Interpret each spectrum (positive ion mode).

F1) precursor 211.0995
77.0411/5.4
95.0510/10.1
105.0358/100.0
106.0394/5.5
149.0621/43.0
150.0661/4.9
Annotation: Ion formula probably C11H15O4+. This scan alone may not settle the call. Confidence 0.70. Elutes at 4.0 min.
Peaks: 95.0510 C6H7O+ | 105.0358 C7H5O+ | 149.0621 C9H9O2+ loss of C2H6O2
Candidates for C11H14O4 [M+H]+, with the chance of each: 2-(2-Hydroxyethoxy)ethyl benzoate, O=C(OCCOCCO)c1ccccc1 (0.47) | not listed (0.53)

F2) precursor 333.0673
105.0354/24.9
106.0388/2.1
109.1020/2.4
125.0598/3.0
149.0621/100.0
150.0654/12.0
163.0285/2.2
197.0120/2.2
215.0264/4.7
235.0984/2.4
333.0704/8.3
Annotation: Tentatively Sulfadimethoxine, COc1cc(NS(=O)(=O)c2ccc(N)cc2)nc(OC)n1 (C12H14N4O4S, [M+Na]+). Likely class: Benzene and substituted derivatives. This ion alone may not settle the call. Confidence 0.65. Elutes at 3.9 min.
Peaks: 105.0354 C7H5O+ | 149.0621 C9H9O2+

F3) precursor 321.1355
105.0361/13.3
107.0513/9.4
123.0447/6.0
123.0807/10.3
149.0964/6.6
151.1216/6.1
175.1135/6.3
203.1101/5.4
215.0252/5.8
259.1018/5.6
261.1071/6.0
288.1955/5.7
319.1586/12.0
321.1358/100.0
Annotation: Ion formula probably C17H21O6+. This scan alone may not settle the call. Confidence 0.69. Elutes at 4.1 min.
Peaks: 105.0361 C7H5O+ | 107.0513 C7H7O+ | 123.0447 C7H7O2+ | 123.0807 C8H11O+ | 149.0964 C10H13O+ | 175.1135 C12H15O+ | 203.1101 C13H15O2+ | 321.1358 C17H21O6+ precursor

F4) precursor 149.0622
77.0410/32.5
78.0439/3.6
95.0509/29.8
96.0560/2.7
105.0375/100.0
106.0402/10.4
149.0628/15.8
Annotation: Candidate ion formulas, none certain: C6H13O2S+, score 0.56. If C6H13O2S+: assigned ions: 105.0375 C4H9OS+, 95.0509 C6H7O+. Elutes at 4.0 min.

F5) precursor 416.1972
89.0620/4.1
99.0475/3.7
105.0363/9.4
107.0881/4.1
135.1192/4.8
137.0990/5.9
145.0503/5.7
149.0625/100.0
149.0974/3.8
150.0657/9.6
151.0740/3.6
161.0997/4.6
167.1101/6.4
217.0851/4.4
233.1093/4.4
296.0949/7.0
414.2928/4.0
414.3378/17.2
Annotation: Ion formula probably C19H30NO9+. This scan alone may not settle the call. Confidence 0.68. Elutes at 4.5 min.
Peaks: 89.0620 C4H9O2+ | 107.0881 C8H11+ | 135.1192 C10H15+ | 145.0503 C6H9O4+ | 149.0625 C9H9O2+ | 217.0851 C13H13O3+
Candidates for C19H26O9 [M+NH4]+, with the chance of each: O=C(O)CCC(=O)OCCOCCOCCOCCOC(=O)c1ccccc1 (in silico) (0.12) | not listed (0.88)

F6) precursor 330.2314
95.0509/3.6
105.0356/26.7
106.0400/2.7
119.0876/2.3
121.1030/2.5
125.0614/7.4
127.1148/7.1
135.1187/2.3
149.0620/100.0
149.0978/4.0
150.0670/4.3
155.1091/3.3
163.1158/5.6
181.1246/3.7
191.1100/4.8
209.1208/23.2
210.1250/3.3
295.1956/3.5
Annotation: Ion C17H32NO5+, likely [M+NH4]+ of C17H28O5; structure open. This scan alone may not settle the call. Confidence 0.73. Elutes at 4.4 min.
Peaks: 105.0356 C7H5O+ | 125.0614 C7H9O2+ | 149.0620 C9H9O2+ | 149.0978 C10H13O+

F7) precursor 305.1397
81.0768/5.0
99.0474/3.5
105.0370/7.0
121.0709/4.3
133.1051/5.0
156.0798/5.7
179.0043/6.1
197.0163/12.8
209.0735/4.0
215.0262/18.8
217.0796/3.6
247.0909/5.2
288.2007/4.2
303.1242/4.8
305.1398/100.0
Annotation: Ion formula probably C15H22NaO5+. This scan alone may not settle the call. Elutes at 3.8 min.

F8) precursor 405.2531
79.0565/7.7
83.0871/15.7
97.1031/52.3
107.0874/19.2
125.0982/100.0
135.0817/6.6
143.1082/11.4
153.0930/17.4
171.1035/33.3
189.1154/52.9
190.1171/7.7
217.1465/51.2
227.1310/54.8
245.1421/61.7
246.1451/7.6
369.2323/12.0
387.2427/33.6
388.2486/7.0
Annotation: Ion formula probably C20H37O8+. Elutes at 4.7 min.
Peaks: 79.0565 C6H7+ | 83.0871 C6H11+ | 97.1031 C7H13+ | 107.0874 C8H11+ | 125.0982 C8H13O+ | 135.0817 C9H11O+ | 143.1082 C8H15O2+ | 153.0930 C9H13O2+ | 171.1035 C9H15O3+ | 189.1154 C9H17O4+ | 217.1465 C11H21O4+ | 227.1310 C12H19O4+ | 245.1421 C12H21O5+ | 369.2323 C20H33O6+ loss of 2 H2O | 387.2427 C20H35O7+ loss of H2O

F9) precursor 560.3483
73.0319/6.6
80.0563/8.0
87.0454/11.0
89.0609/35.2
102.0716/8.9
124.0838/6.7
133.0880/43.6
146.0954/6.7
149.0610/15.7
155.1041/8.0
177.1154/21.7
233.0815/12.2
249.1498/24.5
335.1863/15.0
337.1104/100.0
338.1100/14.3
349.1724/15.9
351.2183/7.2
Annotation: Low-mass fragments fit 89.0609 C4H9O2+, 87.0454 C4H7O2+. Elutes at 4.0 min.

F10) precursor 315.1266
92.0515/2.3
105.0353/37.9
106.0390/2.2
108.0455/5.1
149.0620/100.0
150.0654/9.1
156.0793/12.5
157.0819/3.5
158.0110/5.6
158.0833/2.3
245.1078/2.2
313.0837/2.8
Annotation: Likely Diethylene glycol dibenzoate, O=C(OCCOCCOC(=O)c1ccccc1)c1ccccc1 or a close isomer (C18H18O5, [M+H]+). Confidence 0.87. Elutes at 3.8 min.
Peaks: 105.0353 C7H5O+ | 149.0620 C9H9O2+
Candidates for C18H18O5 [M+H]+, with the chance of each: Diethylene glycol dibenzoate, O=C(OCCOCCOC(=O)c1ccccc1)c1ccccc1 (0.47) | not listed (0.53)

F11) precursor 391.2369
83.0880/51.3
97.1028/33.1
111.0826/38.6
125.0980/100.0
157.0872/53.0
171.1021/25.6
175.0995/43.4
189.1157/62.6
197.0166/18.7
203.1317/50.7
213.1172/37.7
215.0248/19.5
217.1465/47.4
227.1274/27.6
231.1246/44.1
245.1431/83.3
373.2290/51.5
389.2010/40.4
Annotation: Ion formula probably C19H35O8+. Elutes at 4.4 min.
Peaks: 83.0880 C6H11+ | 97.1028 C7H13+ | 111.0826 C7H11O+ | 125.0980 C8H13O+ | 157.0872 C8H13O3+ | 171.1021 C9H15O3+ | 175.0995 C8H15O4+ | 189.1157 C9H17O4+ | 217.1465 C11H21O4+ | 227.1274 C12H19O4+ | 231.1246 C11H19O5+ | 373.2290 C19H33O7+ loss of H2O

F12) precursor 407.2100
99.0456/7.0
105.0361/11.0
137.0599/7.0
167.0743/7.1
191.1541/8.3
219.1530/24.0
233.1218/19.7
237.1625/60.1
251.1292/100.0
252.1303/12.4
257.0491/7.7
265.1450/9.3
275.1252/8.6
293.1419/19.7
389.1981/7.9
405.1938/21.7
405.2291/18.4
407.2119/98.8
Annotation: Ion formula probably C22H31O7+. This scan alone may not settle the call. Elutes at 4.2 min.

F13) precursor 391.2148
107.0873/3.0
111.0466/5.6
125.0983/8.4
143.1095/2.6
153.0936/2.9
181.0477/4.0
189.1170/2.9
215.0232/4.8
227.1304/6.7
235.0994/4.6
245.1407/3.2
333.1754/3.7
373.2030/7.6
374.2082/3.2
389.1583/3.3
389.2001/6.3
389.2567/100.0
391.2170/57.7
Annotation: Ion formula probably C22H31O6+. This scan alone may not settle the call. Much of the strong signal is not assigned to this ion. Elutes at 4.2 min.

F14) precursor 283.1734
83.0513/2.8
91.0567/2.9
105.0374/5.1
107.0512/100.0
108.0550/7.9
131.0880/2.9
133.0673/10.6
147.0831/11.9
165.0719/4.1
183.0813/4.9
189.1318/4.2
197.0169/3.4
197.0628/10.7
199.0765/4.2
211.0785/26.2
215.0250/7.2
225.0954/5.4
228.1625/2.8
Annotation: Candidate ion formulas, none certain: C16H27O2S+, score 0.37. Elutes at 4.1 min.

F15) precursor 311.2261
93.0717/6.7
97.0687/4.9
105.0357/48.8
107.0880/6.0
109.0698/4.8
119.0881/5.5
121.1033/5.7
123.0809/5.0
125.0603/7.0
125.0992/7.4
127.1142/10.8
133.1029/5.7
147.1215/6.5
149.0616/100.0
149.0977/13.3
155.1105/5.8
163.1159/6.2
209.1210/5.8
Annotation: Ion formula probably C18H31O4+. Confidence 0.72. Elutes at 4.4 min.
Peaks: 93.0717 C7H9+ | 105.0357 C7H5O+ | 107.0880 C8H11+ | 119.0881 C9H11+ | 121.1033 C9H13+ | 123.0809 C8H11O+ | 125.0603 C7H9O2+ | 127.1142 C8H15O+ | 133.1029 C10H13+ | 149.0616 C9H9O2+ | 149.0977 C10H13O+ | 209.1210 C12H17O3+

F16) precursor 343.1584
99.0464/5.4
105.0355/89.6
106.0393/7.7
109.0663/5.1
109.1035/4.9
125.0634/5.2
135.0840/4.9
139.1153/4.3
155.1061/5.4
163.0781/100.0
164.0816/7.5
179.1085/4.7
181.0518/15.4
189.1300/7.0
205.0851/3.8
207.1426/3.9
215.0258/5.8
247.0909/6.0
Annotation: Tentatively Di(propylene glycol) dibenzoate, CC(COCC(C)OC(=O)c1ccccc1)OC(=O)c1ccccc1 or a related isomer (C20H22O5, [M+H]+). This scan alone may not settle the call. Confidence 0.52. Elutes at 4.2 min.
Peaks: 99.0464 C5H7O2+ | 105.0355 C7H5O+ | 109.0663 C7H9O+ | 109.1035 C8H13+ | 155.1061 C9H15O2+ | 163.0781 C10H11O2+ | 179.1085 C11H15O2+ | 181.0518 C9H9O4+ | 189.1300 C13H17O+
Candidates for C20H22O5 [M+H]+, with the chance of each: Di(propylene glycol) dibenzoate, CC(COCC(C)OC(=O)c1ccccc1)OC(=O)c1ccccc1 (0.35) | 2-(2-benzoyloxypropoxy)propyl benzoate, CC(COC(=O)c1ccccc1)OCC(C)OC(=O)c1ccccc1 (0.20) | 3-(3-benzoyloxypropoxy)propyl benzoate, O=C(OCCCOCCCOC(=O)c1ccccc1)c1ccccc1 (0.11) | 3-(2-benzoyloxypropoxy)propyl benzoate, CC(COCCCOC(=O)c1ccccc1)OC(=O)c1ccccc1 (0.03) | not listed (0.31)

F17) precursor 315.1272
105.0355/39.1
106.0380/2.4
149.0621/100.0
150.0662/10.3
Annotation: Likely Diethylene glycol dibenzoate, O=C(OCCOCCOC(=O)c1ccccc1)c1ccccc1 or a close isomer (C18H18O5, [M+H]+). Confidence 0.89. Elutes at 4.5 min.
Peaks: 105.0355 C7H5O+ | 149.0621 C9H9O2+
Candidates for C18H18O5 [M+H]+, with the chance of each: Diethylene glycol dibenzoate, O=C(OCCOCCOC(=O)c1ccccc1)c1ccccc1 (0.48) | not listed (0.52)

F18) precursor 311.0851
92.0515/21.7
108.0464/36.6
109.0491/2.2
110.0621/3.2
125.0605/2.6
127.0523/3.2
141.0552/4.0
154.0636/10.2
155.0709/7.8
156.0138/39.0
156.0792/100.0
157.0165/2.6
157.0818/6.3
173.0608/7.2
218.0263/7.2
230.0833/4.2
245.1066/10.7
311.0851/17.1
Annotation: Tentatively Sulfadimethoxine, COc1cc(NS(=O)(=O)c2ccc(N)cc2)nc(OC)n1 or a related isomer (C12H14N4O4S, [M+H]+). This scan alone may not settle the call. Confidence 0.61. Elutes at 3.9 min.
Peaks: 92.0515 C6H6N+ | 108.0464 C6H6NO+ | 155.0709 C8H11O3+ | 156.0138 C6H6NO2S+ | 245.1066 C12H13N4O2+ loss of H2O2S | 311.0851 C12H15N4O4S+ precursor
Candidates for C12H14N4O4S [M+H]+, with the chance of each: Sulfadimethoxine, COc1cc(NS(=O)(=O)c2ccc(N)cc2)nc(OC)n1 (0.24) | Sulfadoxine, COc1ncnc(NS(=O)(=O)c2ccc(N)cc2)c1OC (0.07) | sulphamoprine, COc1cc(OC)nc(NS(=O)(=O)c2ccc(N)cc2)n1 (0.03) | not listed (0.66)

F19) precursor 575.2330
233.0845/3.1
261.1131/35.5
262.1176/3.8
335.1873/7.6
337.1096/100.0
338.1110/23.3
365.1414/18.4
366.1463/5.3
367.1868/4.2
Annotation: Ion formula probably C31H36NaO9+. Confidence 0.60. Elutes at 4.5 min.
Peaks: 367.1868 C21H28NaO4+

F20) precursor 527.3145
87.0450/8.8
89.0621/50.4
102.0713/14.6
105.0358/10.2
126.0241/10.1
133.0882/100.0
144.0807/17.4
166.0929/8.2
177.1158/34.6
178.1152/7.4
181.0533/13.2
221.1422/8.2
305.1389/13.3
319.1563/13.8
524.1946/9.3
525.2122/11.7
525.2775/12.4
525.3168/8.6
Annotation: Low-mass fragments fit 89.0621 C4H9O2+, 87.0450 C4H7O2+. Elutes at 3.9 min.

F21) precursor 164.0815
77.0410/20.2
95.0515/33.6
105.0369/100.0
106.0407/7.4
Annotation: Ion formula probably C8H10N3O+. Much of the strong signal is not assigned to this ion. Elutes at 4.5 min.

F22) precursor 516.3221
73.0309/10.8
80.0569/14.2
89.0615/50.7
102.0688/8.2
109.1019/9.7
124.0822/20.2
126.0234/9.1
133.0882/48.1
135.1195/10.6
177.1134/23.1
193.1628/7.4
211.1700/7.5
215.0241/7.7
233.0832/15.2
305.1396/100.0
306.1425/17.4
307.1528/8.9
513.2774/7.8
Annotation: Ion formula probably C26H46NO9+. This scan alone may not settle the call. Elutes at 3.9 min.

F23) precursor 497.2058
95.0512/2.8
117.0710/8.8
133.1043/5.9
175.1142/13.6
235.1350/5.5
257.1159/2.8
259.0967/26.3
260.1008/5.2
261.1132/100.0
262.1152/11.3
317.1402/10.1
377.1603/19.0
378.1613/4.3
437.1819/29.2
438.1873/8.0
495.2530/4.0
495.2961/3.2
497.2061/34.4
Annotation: Ion C22H34NaO11+, likely [M+Na]+ of C22H34O11; structure open. This scan alone may not settle the call. Confidence 0.76. Elutes at 4.8 min.
Peaks: 117.0710 C9H9+ | 175.1142 C12H15O+ | 235.1350 C14H19O3+ | 317.1402 C16H22NaO5+ | 437.1819 C20H30NaO9+ loss of C2H4O2 | 497.2061 C22H34NaO11+ precursor

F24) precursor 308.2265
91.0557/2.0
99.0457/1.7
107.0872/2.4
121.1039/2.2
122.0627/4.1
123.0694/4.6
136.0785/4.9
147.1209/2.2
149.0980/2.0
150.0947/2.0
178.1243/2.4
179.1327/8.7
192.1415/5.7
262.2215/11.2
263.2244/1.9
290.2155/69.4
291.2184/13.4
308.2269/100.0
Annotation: Ion formula probably C15H34NO3S+. Confidence 0.63. Elutes at 4.2 min.
Peaks: 192.1415 C9H22NOS+ | 262.2215 C14H32NOS+ loss of CH2O2 | 290.2155 C15H32NO2S+ loss of H2O | 308.2269 C15H34NO3S+ precursor

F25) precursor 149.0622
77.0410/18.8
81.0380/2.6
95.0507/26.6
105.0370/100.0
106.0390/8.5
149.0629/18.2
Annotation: Candidate ion formulas, none certain: C6H13O2S+, score 0.28. Elutes at 4.6 min.

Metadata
Sample origin: Homo sapiens
Mass spectrometer: maXis
Preparation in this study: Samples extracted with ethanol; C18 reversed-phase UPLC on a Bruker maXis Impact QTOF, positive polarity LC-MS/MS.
Clinical group: healthy late preterm infant
Material: feces
Method: C18 RP-UPLC maXis Impact positive mode
Keywords: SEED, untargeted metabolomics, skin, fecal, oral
